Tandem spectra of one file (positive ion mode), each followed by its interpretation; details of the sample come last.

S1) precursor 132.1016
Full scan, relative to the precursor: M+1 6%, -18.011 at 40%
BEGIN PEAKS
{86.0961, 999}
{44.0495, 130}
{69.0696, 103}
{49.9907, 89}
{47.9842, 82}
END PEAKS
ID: C6H14NO2+; most likely C6H13NO2 as [M+H]+. No structure assigned. It comes off at 986 s. Collision energy 50.
Peak assignments: 86.0961 C5H12N+; 69.0696 C5H9+; 44.0495 C2H6N+
Possible structures for C6H13NO2 [M+H]+ (probability): Leucine, CC(C)CC(N)C(=O)O: 26%; Isoleucine, CCC(C)C(N)C(=O)O: 5%; not listed: 69%

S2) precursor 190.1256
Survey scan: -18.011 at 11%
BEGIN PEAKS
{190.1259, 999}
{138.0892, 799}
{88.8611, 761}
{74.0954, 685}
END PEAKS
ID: Composition C9H20NOS+; not identified further. This scan alone may not settle the call. It comes off at 986 s. Collision energy 50.

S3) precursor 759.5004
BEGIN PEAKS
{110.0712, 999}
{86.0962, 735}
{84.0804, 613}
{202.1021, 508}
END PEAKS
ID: Best ion formula, uncertain: C40H67N6O8+. The spectrum may be mixed. It comes off at 986 s. Collision energy 50.
Peak assignments: 110.0712 C5H8N3+; 86.0962 C5H12N+; 84.0804 C5H10N+

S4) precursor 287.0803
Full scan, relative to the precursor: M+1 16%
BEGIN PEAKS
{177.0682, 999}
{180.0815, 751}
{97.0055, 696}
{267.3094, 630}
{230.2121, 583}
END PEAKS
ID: Best ion formula, uncertain: C9H21O6P2+. This scan alone may not settle the call. It comes off at 986 s. Collision energy 50.

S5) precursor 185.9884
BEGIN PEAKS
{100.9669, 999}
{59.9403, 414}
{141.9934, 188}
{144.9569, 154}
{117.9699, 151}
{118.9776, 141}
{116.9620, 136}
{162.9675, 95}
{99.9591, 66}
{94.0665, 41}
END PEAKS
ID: Reads as inorganic or metal-containing ion. The spectrum may be mixed. It comes off at 986 s. Collision energy 50.

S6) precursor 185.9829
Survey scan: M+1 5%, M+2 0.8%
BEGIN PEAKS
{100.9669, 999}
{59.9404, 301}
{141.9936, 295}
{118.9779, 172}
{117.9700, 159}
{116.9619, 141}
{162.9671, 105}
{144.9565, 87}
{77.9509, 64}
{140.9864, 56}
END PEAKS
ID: Reads as inorganic or metal-containing ion. It comes off at 987 s. Collision energy 50.

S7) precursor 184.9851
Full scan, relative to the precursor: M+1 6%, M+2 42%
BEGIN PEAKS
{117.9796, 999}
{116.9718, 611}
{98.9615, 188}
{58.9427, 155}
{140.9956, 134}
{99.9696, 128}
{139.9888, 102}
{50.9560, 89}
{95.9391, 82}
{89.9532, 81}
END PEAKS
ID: Reads as inorganic or metal-containing ion. It comes off at 987 s. Collision energy 50.

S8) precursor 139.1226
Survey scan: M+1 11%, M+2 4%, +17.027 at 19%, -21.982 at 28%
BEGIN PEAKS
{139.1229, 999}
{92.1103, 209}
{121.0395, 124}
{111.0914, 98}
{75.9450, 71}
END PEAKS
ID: Composition C8H15N2+; not identified further. This scan alone may not settle the call. It comes off at 987 s. Collision energy 50.

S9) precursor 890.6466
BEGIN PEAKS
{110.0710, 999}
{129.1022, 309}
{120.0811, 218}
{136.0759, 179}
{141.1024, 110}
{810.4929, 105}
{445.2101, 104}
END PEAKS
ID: Not annotated. The spectrum may be mixed. It comes off at 988 s. Collision energy 50.

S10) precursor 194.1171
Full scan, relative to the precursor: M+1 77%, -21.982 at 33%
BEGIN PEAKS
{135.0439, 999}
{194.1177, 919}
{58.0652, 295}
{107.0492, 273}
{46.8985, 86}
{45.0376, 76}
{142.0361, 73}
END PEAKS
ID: Precursor loses C3H9N to 135.0439. It comes off at 988 s. Collision energy 50.

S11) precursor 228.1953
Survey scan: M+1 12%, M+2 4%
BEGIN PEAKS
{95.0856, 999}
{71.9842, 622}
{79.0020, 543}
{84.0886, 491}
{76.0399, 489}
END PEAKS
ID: Composition C13H26NO2+; not identified further. Some main peaks are unassigned, so the spectrum may be mixed. It comes off at 989 s. Collision energy 50.

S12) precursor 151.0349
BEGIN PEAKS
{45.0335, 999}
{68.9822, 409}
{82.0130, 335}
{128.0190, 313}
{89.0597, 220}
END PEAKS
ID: Unassigned. The spectrum may be mixed. It comes off at 989 s. Collision energy 50.

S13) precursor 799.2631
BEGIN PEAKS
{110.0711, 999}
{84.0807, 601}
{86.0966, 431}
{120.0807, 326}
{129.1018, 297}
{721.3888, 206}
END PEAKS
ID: Unassigned. The spectrum may be mixed. It comes off at 989 s. Collision energy 50.

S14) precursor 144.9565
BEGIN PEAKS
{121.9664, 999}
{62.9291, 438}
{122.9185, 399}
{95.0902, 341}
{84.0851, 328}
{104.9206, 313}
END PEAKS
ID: Reads as inorganic or metal-containing ion. It comes off at 989 s. Collision energy 50.

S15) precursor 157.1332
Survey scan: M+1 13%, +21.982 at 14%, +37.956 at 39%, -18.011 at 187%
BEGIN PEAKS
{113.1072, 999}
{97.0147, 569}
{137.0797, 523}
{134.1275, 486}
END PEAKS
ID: Best ion formula, uncertain: C8H17N2O+. Some main peaks are unassigned, so the spectrum may be mixed. It comes off at 990 s. Collision energy 50.

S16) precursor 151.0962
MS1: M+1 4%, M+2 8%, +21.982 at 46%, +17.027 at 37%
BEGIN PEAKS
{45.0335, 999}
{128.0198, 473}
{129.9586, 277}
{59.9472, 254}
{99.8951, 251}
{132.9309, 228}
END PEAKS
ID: Composition C6H15O4+; not identified further. Some main peaks are unassigned, so the spectrum may be mixed. It comes off at 990 s. Collision energy 50.

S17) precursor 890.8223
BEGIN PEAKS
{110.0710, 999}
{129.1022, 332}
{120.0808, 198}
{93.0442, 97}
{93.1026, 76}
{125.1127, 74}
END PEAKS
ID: No confident match or formula. The spectrum may be mixed. It comes off at 990 s. Collision energy 50.

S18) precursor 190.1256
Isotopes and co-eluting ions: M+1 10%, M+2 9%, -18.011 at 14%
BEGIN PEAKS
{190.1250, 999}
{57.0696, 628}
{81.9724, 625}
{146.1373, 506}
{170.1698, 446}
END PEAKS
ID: Best ion formula, uncertain: C9H20NOS+. It comes off at 991 s. Collision energy 50.

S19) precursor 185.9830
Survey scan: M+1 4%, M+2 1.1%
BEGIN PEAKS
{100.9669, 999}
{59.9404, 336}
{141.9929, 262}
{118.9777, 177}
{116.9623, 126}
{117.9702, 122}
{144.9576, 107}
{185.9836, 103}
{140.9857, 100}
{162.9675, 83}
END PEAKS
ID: Reads as inorganic or metal-containing ion. It comes off at 991 s. Collision energy 50.

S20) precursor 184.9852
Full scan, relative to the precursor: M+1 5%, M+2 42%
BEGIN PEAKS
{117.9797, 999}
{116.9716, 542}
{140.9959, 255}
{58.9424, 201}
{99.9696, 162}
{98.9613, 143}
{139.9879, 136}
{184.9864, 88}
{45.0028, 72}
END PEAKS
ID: Reads as inorganic or metal-containing ion. It comes off at 991 s. Collision energy 50.

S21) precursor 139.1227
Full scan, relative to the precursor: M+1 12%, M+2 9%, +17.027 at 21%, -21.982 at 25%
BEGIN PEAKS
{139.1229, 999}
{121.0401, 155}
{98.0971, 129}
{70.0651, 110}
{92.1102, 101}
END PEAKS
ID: Composition C8H15N2+; not identified further. It comes off at 991 s. Collision energy 50.

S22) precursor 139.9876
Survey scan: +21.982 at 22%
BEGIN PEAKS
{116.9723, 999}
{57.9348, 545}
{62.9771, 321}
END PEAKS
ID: Reads as inorganic or metal-containing ion. This scan alone may not settle the call. It comes off at 992 s. Collision energy 50.

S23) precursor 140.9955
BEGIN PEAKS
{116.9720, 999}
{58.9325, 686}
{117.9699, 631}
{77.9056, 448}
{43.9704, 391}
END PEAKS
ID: Reads as inorganic or metal-containing ion. It comes off at 992 s. Collision energy 50.

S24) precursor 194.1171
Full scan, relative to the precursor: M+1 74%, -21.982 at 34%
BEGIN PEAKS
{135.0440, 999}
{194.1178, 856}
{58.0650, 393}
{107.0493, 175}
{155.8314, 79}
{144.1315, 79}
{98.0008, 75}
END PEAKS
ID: Precursor loses C3H9N to 135.0440. It comes off at 993 s. Collision energy 50.

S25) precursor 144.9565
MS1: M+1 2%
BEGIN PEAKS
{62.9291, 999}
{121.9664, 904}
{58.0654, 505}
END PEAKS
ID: Reads as inorganic or metal-containing ion. It comes off at 994 s. Collision energy 50.

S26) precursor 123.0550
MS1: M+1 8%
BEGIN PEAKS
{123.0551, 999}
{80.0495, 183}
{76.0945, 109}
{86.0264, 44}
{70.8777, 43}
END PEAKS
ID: C6H7N2O+; most likely C6H6N2O as [M+H]+. No structure assigned. It comes off at 994 s. Collision energy 50.

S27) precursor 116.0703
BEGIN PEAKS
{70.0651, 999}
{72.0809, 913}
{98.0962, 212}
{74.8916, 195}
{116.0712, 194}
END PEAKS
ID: C5H10NO2+; most likely C5H9NO2 as [M+H]+. No structure assigned. The spectrum may be mixed. It comes off at 994 s. Collision energy 50.
Peak assignments: 116.0712 precursor; 72.0809 C4H10N+; 70.0651 C4H8N+

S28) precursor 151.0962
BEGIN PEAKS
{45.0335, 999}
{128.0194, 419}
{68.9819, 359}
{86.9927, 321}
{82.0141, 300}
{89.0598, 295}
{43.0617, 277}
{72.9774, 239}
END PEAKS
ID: [M+H]+ of C6H14O4, probably Triethylene glycol, OCCOCCOCCO. Some main peaks are unassigned, so the spectrum may be mixed. The spectrum may be mixed. It comes off at 995 s. Collision energy 50.

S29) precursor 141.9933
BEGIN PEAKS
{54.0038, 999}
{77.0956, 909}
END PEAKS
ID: Reads as inorganic or metal-containing ion. This scan alone may not settle the call. The spectrum may be mixed. It comes off at 995 s. Collision energy 50.

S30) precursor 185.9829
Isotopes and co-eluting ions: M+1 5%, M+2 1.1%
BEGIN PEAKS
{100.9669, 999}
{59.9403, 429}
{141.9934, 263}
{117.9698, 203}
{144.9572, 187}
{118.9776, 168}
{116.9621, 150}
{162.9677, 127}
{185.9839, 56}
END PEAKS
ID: Reads as inorganic or metal-containing ion. It comes off at 996 s. Collision energy 50.

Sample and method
Acquired on: Thermo Orbitrap Exploris 240
Run type: blank
Project: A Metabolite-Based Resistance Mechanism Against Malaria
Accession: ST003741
